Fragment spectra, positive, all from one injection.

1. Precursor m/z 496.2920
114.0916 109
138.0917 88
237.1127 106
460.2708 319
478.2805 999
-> Mass differences fit H2O to 478.2805, 2 H2O to 460.2708. Low-mass fragments fit 138.0917 C8H12NO+, 114.0916 C6H12NO+. RT = 4.4 min

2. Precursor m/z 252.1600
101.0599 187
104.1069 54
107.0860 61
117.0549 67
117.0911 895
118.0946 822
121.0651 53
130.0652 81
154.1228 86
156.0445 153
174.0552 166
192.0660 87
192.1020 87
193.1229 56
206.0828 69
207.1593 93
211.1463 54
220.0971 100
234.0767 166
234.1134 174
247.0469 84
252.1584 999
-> Low-mass fragments fit 154.1228 C9H16NO+, 121.0651 C8H9O+, 117.0911 C6H13O2+, 117.0549 C5H9O3+, 107.0860 C8H11+, 104.1069 C5H14NO+, 101.0599 C5H9O2+. RT = 4.4 min

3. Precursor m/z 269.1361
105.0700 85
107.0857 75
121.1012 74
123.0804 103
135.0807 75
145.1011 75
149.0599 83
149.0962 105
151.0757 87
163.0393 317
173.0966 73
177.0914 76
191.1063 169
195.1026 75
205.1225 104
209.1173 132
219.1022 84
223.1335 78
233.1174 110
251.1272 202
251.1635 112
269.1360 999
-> Likely formula C12H22O5 ([M+Na]+, ion C12H22NaO5+). Another ion of the same compound would help confirm this. RT = 5.6 min.
Peak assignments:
105.0700 C8H9+
107.0857 C8H11+
121.1012 C9H13+
123.0804 C8H11O+
135.0807 C9H11O+
145.1011 C11H13+
149.0599 C9H9O2+
149.0962 C10H13O+
151.0757 C9H11O2+
173.0966 C12H13O+ (loss of H9NaO4)
177.0914 C11H13O2+ (loss of CH9NaO3)
191.1063 C12H15O2+ (loss of H7NaO3)
195.1026 C11H15O3+ (loss of CH7NaO2)
209.1173 C12H17O3+ (loss of H5NaO2)
269.1360 C12H22NaO5+ (precursor)

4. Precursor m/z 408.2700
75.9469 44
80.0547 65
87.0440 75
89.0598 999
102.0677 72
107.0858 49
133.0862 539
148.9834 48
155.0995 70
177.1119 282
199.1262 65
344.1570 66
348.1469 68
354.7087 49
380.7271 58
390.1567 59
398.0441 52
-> Low-mass fragments fit 133.0862 C6H13O3+, 89.0598 C4H9O2+, 87.0440 C4H7O2+. Possible markers: 133.0862 (polyethylene glycol unit), 89.0598 (polyethylene glycol unit). RT = 5.4 min

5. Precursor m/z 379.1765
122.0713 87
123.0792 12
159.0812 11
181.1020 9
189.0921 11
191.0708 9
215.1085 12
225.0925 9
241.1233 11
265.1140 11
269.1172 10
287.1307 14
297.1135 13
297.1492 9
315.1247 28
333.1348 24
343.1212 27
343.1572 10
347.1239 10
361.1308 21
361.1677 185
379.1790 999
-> Ranked ion formulas (unconfirmed): C21H23N4O3+, score 0.76. Top candidate: [M+H]+ of C21H22N4O3. Assuming C21H23N4O3+: assigned ions: 361.1677 C21H21N4O2+, 333.1348 C19H17N4O2+, 315.1247 C19H15N4O+, 297.1492 C19H21O3+, 297.1135 C19H13N4+, 269.1172 C17H17O3+, 241.1233 C16H17O2+, 191.0708 C11H11O3+, 189.0921 C12H13O2+, 181.1020 C14H13+, 159.0812 C11H11O+, 122.0713 C6H8N3+. Mass differences fit C2H6O to 333.1348. RT = 3.9 min

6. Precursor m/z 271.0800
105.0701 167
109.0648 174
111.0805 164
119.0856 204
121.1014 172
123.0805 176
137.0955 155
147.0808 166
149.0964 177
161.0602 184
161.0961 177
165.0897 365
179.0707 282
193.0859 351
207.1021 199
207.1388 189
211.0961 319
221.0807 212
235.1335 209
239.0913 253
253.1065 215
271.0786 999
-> Low-mass fragments fit 123.0805 C8H11O+, 119.0856 C9H11+, 111.0805 C7H11O+, 109.0648 C7H9O+, 105.0701 C8H9+. RT = 4.5 min

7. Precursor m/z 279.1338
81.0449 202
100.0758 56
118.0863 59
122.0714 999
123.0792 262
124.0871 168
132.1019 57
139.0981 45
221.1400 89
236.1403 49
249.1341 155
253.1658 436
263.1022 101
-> Low-mass fragments fit 132.1019 C6H14NO2+, 124.0871 C6H10N3+, 122.0714 C6H8N3+, 118.0863 C5H12NO2+, 100.0758 C5H10NO+, 81.0449 C4H5N2+. RT = 1.1 min

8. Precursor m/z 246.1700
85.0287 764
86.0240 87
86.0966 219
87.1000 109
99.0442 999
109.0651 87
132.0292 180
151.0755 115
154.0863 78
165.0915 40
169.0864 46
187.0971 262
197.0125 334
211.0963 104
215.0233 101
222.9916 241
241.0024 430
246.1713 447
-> Best ion formula, uncertain: C12H24NO4+. RT = 3.2 min.
Peak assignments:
85.0287 C4H5O2+
86.0240 C3H4NO2+
86.0966 C5H12N+
99.0442 C5H7O2+
109.0651 C7H9O+
132.0292 C4H6NO4+
151.0755 C9H11O2+ (loss of C3H13NO2)
165.0915 C10H13O2+ (loss of C2H11NO2)
169.0864 C9H13O3+ (loss of C3H11NO)
187.0971 C9H15O4+ (loss of C3H9N)
246.1713 C12H24NO4+ (precursor)

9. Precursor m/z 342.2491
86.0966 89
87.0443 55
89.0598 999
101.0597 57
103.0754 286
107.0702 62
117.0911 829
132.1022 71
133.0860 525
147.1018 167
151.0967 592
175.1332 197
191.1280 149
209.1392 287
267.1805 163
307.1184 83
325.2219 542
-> Likely formula C15H32O7 ([M+NH4]+, ion C15H36NO7+). Likely class: Organooxygen compounds. RT = 4.5 min.
Peak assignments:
87.0443 C4H7O2+
89.0598 C4H9O2+
101.0597 C5H9O2+
103.0754 C5H11O2+
107.0702 C4H11O3+
117.0911 C6H13O2+
133.0860 C6H13O3+
147.1018 C7H15O3+
151.0967 C6H15O4+
175.1332 C9H19O3+
209.1392 C9H21O5+
267.1805 C12H27O6+ (loss of C3H9NO)
325.2219 C15H33O7+ (loss of NH3)

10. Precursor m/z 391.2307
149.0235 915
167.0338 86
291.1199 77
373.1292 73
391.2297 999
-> Ion formula C17H36NaO8+; adduct and structure open. Another ion of the same compound would help confirm this. RT = 4.8 min

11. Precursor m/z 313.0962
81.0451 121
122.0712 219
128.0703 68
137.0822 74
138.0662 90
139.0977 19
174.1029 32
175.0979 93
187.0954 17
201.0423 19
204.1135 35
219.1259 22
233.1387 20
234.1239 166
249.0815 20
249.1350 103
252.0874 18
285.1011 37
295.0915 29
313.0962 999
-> Best ion formula, uncertain: C12H17N4O4S+. Another ion of the same compound would help confirm this. RT = 0.7 min.
Peak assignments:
81.0451 C4H5N2+
122.0712 C6H8N3+
128.0703 C6H10NO2+
137.0822 C6H9N4+
138.0662 C6H8N3O+
139.0977 C6H11N4+
174.1029 C10H12N3+
175.0979 C9H11N4+
204.1135 C11H14N3O+
234.1239 C12H16N3O2+ (loss of HNO2S)
249.0815 C11H13N4OS+ (loss of CH2O2 + H2O)
249.1350 C12H17N4O2+ (loss of O2S)
285.1011 C11H17N4O3S+ (loss of CO)
313.0962 C12H17N4O4S+ (precursor)

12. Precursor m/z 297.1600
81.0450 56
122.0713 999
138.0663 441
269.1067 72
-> Low-mass fragments fit 122.0713 C6H8N3+, 81.0450 C4H5N2+. RT = 0.7 min

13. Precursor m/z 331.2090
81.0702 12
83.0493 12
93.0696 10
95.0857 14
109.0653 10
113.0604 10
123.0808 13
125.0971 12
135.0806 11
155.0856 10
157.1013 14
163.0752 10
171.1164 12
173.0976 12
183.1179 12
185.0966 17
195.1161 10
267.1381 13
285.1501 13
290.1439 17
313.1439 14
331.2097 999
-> Best ion formula, uncertain: C15H32NaO6+. Another ion of the same compound would help confirm this. RT = 5.7 min

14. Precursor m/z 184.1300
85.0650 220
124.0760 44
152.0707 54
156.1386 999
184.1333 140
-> Unknown. RT = 3.7 min

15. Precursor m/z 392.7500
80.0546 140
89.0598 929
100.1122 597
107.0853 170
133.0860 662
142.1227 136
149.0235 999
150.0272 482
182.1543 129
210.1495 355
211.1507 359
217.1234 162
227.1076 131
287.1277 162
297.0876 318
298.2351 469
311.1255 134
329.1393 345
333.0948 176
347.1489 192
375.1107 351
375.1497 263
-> Low-mass fragments fit 142.1227 C8H16NO+, 133.0860 C6H13O3+, 107.0853 C8H11+, 100.1122 C6H14N+, 89.0598 C4H9O2+. Possible markers: 133.0860 (polyethylene glycol unit), 89.0598 (polyethylene glycol unit). RT = 5.1 min

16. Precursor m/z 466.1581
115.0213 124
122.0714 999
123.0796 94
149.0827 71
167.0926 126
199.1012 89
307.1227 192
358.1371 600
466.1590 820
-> Ranked ion formulas (unconfirmed): C20H28N5O4S2+, score 0.25. Low-mass fragments fit 122.0714 C6H8N3+. RT = 3.7 min

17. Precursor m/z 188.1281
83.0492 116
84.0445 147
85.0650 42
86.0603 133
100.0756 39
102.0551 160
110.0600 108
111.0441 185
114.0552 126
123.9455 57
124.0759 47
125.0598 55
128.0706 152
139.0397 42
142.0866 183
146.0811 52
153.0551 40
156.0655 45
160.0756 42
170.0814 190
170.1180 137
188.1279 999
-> Likely formula C9H17NO3 ([M+H]+, ion C9H18NO3+). RT = 1.7 min.
Peak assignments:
83.0492 C5H7O+
84.0445 C4H6NO+
85.0650 C5H9O+
86.0603 C4H8NO+
100.0756 C5H10NO+ (loss of C4H8O2)
102.0551 C4H8NO2+ (loss of C5H10O)
110.0600 C6H8NO+ (loss of C3H10O2)
111.0441 C6H7O2+ (loss of C3H11NO)
114.0552 C5H8NO2+ (loss of C4H10O)
124.0759 C7H10NO+ (loss of C2H8O2)
125.0598 C7H9O2+ (loss of C2H9NO)
128.0706 C6H10NO2+ (loss of C3H8O)
142.0866 C7H12NO2+ (loss of C2H6O)
146.0811 C6H12NO3+ (loss of C3H6)
170.1180 C9H16NO2+ (loss of H2O)
188.1279 C9H18NO3+ (precursor)

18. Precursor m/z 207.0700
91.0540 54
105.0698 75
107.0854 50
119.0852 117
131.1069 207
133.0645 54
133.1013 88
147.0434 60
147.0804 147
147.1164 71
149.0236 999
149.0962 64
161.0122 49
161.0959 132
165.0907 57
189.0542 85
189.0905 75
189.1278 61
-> Low-mass fragments fit 133.1013 C10H13+, 131.1069 C7H15O2+, 119.0852 C9H11+, 105.0698 C8H9+, 91.0540 C7H7+. RT = 4.6 min

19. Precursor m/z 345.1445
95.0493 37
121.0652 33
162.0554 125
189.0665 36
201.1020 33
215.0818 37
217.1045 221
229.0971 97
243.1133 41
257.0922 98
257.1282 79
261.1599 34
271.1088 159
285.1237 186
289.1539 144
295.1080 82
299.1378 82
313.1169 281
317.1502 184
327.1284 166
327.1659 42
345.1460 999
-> Likely formula C18H20N2O5 ([M+H]+, ion C18H21N2O5+). RT = 6.0 min.
Peak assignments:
95.0493 C6H7O+
121.0652 C8H9O+
162.0554 C9H8NO2+
189.0665 C10H9N2O2+
201.1020 C12H13N2O+
215.0818 C12H11N2O2+
229.0971 C13H13N2O2+
243.1133 C14H15N2O2+
257.0922 C14H13N2O3+ (loss of C4H8O2)
257.1282 C15H17N2O2+ (loss of C3H4O3)
261.1599 C15H21N2O2+ (loss of C3O3)
271.1088 C15H15N2O3+ (loss of C3H6O2)
285.1237 C16H17N2O3+ (loss of C2H4O2)
289.1539 C16H21N2O3+ (loss of C2O2)
295.1080 C17H15N2O3+ (loss of CH6O2)
317.1502 C17H21N2O4+ (loss of CO)
345.1460 C18H21N2O5+ (precursor)

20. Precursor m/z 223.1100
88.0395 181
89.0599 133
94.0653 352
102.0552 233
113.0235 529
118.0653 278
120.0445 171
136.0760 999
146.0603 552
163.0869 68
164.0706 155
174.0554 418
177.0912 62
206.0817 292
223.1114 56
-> Low-mass fragments fit 136.0760 C8H10NO+, 102.0552 C4H8NO2+, 89.0599 C4H9O2+, 88.0395 C3H6NO2+. Possible markers: 136.0760 (tyrosine immonium). RT = 3.0 min

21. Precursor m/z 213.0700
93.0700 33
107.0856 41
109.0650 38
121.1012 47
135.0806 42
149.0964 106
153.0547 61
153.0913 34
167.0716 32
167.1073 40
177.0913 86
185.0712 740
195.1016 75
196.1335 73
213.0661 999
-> Low-mass fragments fit 149.0964 C10H13O+, 135.0806 C9H11O+, 121.1012 C9H13+, 109.0650 C7H9O+, 107.0856 C8H11+. RT = 3.7 min

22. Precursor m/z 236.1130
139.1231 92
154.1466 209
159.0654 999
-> [M+NH4]+ of C9H14O6, probably triacetin, CC(=O)OCC(COC(C)=O)OC(C)=O. RT = 4.9 min.
Peak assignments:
159.0654 C7H11O4+ (loss of C2H7NO2)
Candidates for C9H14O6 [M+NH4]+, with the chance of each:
triacetin, CC(=O)OCC(COC(C)=O)OC(C)=O (87%)
none of these (13%)

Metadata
Organism: Pseudo-nitzschia delicatissima
Acquired on: Q-Exactive
Preparation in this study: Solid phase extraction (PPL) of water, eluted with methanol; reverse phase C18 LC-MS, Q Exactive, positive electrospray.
Extract: filtered (DOM)
Material: culture dissolved organic matter
Data set: Pseudonitzschia Metabolomes
